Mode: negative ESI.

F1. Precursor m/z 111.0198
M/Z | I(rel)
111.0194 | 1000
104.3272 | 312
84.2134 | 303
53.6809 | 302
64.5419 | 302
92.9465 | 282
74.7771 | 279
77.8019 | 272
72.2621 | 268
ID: Tentative composition C4H3N2O2-. This scan alone may not settle the call. Some main peaks are unassigned, so the spectrum may be mixed. The spectrum may be mixed. Retention 337 s. CE 35.

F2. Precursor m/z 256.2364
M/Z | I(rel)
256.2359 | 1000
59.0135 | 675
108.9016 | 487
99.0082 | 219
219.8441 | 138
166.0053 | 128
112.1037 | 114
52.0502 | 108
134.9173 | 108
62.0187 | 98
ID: Ion formula C16H31O2-; adduct and structure open. What was isolated is the M+1 isotope of that ion. Retention 341 s. CE 35.

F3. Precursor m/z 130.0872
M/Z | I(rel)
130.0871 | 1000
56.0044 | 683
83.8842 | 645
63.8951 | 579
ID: Tentative composition C6H12NO2-. This scan alone may not settle the call. Some main peaks are unassigned, so the spectrum may be mixed. Retention 340 s. CE 35.

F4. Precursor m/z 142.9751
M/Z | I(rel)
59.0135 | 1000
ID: Tentative composition C2H4ClO5-. This ion alone may not settle the call. The spectrum may be mixed. Retention 342 s. CE 35.

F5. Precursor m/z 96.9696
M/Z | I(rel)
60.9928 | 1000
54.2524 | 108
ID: CH2ClO3-; most likely CH3ClO3 as [M-H]-. No structure assigned. This scan alone may not settle the call. Retention 335 s. CE 35.
Chance of each structure: chloromethanetriol, OC(O)(O)Cl as [M-H]- (0.25) | Carbonic acid, O=C(O)O as [M+Cl]- (0.12) | something else (0.63)
Assigned peaks: 60.9928: CHO3- (HCl lost)

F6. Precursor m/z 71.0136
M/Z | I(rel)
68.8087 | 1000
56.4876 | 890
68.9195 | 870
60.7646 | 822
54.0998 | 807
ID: Tentative composition C3H3O2-. May be an in-source fragment. Some main peaks are unassigned, so the spectrum may be mixed. Retention 341 s. CE 35.

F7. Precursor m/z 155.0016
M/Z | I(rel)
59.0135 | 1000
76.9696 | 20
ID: Tentative formulas, best first: C3H7O5S-, score 0.55; C5H4N2O2P-, score 0.11. The first would be C3H8O5S as [M-H]-. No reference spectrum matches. Retention 336 s. CE 35.

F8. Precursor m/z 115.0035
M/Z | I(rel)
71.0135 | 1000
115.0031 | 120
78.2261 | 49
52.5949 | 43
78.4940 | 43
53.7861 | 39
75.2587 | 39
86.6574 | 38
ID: C4H3O4-; most likely C4H4O4 as [M-H]-. No structure assigned. This scan alone may not settle the call. Retention 335 s. CE 35.
Chance of each structure for C4H4O4 [M-H]-: Fumaric acid, O=C(O)C=CC(=O)O (0.23) | something else (0.77)
Assigned peaks: 71.0135: C3H3O2- (CO2 lost) | 115.0031: precursor

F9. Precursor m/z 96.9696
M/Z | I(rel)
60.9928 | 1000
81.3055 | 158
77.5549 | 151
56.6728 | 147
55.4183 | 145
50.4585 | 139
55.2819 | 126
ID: Tentative composition CH2ClO3-. This scan alone may not settle the call. Retention 340 s. CE 35.
Chance of each structure: Carbonic acid, O=C(O)O as [M+Cl]- (0.20) | chloromethanetriol, OC(O)(O)Cl as [M-H]- (0.08) | something else (0.72)
Assigned peaks: 60.9928: CHO3- (HCl lost)

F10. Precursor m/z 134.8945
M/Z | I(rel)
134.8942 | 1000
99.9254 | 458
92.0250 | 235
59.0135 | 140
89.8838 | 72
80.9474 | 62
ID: Formula: undetermined. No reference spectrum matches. Retention 336 s. CE 35.

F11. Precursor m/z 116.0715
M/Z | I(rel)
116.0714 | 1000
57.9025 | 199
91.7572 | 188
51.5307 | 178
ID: Ion formula C5H10NO2-; adduct and structure open. This scan alone may not settle the call. Retention 339 s. CE 35.

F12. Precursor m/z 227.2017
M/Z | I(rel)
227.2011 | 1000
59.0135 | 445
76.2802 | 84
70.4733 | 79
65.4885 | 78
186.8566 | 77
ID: C14H27O2-; most likely C14H28O2 as [M-H]-. No structure assigned. This scan alone may not settle the call. Retention 343 s. CE 35.
Chance of each structure for C14H28O2 [M-H]-: Dodecyl acetate, CCCCCCCCCCCCOC(C)=O (0.22) | 10-methylundecyl acetate, CC(=O)OCCCCCCCCCC(C)C (0.04) | dodecan-6-yl acetate, CCCCCCC(CCCCC)OC(C)=O (0.04) | something else (0.70)
Assigned peaks: 59.0135: C2H3O2- (C12H24 lost) | 227.2011: precursor

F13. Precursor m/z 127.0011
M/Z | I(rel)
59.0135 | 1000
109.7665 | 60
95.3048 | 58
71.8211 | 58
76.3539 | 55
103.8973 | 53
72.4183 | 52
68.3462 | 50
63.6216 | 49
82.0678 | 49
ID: Tentative composition C3H4NaO4-. This ion alone may not settle the call. Retention 340 s. CE 35.
Assigned peaks: 59.0135: C2H3O2- (CHNaO2 lost)

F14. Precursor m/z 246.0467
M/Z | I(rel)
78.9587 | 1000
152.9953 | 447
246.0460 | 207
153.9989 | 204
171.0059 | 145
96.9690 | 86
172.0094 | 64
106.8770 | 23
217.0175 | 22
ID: C6H14O8P-; most likely C6H15O8P as [M-H]-. No structure assigned. What was isolated is the M+1 isotope of that ion. Retention 337 s. CE 35.

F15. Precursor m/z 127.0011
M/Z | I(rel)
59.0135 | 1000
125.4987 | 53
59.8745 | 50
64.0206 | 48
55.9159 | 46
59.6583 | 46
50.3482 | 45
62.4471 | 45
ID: Tentative composition C3H4NaO4-. This ion alone may not settle the call. Retention 335 s. CE 35.
Assigned peaks: 59.0135: C2H3O2- (CHNaO2 lost)

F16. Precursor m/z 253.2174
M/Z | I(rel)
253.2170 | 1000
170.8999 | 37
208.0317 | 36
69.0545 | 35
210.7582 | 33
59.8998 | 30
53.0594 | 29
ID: Tentative composition C16H29O2-. Retention 339 s. CE 35.

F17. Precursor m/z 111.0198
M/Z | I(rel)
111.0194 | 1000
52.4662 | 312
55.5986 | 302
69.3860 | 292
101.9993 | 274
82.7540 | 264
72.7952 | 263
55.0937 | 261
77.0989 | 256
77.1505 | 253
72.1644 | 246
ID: Tentative composition C4H3N2O2-. This scan alone may not settle the call. Some main peaks are unassigned, so the spectrum may be mixed. Retention 343 s. CE 35.

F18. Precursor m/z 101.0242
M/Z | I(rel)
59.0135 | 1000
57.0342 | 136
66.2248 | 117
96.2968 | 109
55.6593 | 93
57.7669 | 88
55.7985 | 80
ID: C4H5O3-; most likely C4H6O3 as [M-H]-. No structure assigned. Retention 334 s. CE 35.
Chance of each structure for C4H6O3 [M-H]-: 3-hydroxybut-3-enoic Acid, C=C(O)CC(=O)O (0.13) | something else (0.87)
Assigned peaks: 57.0342: C3H5O- (CO2 lost) | 59.0135: C2H3O2- (C2H2O lost)

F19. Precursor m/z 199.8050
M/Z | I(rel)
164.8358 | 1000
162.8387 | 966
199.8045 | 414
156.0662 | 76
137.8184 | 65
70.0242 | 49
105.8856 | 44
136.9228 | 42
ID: Reads as inorganic or metal-containing ion. This scan alone may not settle the call. Retention 335 s. CE 35.

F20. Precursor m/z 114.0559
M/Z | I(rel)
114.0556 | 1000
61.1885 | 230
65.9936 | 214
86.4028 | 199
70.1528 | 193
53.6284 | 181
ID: Tentative composition C5H8NO2-. This scan alone may not settle the call. Some main peaks are unassigned, so the spectrum may be mixed. Retention 342 s. CE 35.

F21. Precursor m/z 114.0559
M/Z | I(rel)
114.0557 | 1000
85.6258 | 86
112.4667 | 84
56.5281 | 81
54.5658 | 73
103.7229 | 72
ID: Ion formula C5H8NO2-; adduct and structure open. This scan alone may not settle the call. Retention 337 s. CE 35.

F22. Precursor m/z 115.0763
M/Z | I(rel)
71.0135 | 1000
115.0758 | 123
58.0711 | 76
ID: Tentative composition C6H11O2-. The spectrum may be mixed. Retention 338 s. CE 35.
Assigned peaks: 71.0135: C3H3O2- (C3H8 lost) | 115.0758: precursor

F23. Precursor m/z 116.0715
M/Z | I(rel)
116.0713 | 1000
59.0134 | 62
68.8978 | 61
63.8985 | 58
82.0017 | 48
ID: Ion formula C5H10NO2-; adduct and structure open. This scan alone may not settle the call. Retention 335 s. CE 35.

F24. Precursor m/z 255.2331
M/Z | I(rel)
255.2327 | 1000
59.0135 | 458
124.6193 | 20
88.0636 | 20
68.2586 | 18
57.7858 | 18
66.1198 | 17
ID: C16H31O2-; most likely C16H32O2 as [M-H]-. No structure assigned. This scan alone may not settle the call. Retention 339 s. CE 35.
Chance of each structure for C16H32O2 [M-H]-: Palmitic acid, CCCCCCCCCCCCCCCC(=O)O (0.32) | Tetradecyl acetate, CCCCCCCCCCCCCCOC(C)=O (0.10) | something else (0.58)
Assigned peaks: 59.0135: C2H3O2- (C14H28 lost) | 255.2327: precursor

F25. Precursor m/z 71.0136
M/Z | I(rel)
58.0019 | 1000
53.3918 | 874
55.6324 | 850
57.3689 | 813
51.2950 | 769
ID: Ion formula C3H3O2-; adduct and structure open. May be an in-source fragment. Some main peaks are unassigned, so the spectrum may be mixed. Retention 336 s. CE 35.

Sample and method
Organism or sample type: Vibrio cholerae
Instrument: Thermo Fusion Orbitrap
This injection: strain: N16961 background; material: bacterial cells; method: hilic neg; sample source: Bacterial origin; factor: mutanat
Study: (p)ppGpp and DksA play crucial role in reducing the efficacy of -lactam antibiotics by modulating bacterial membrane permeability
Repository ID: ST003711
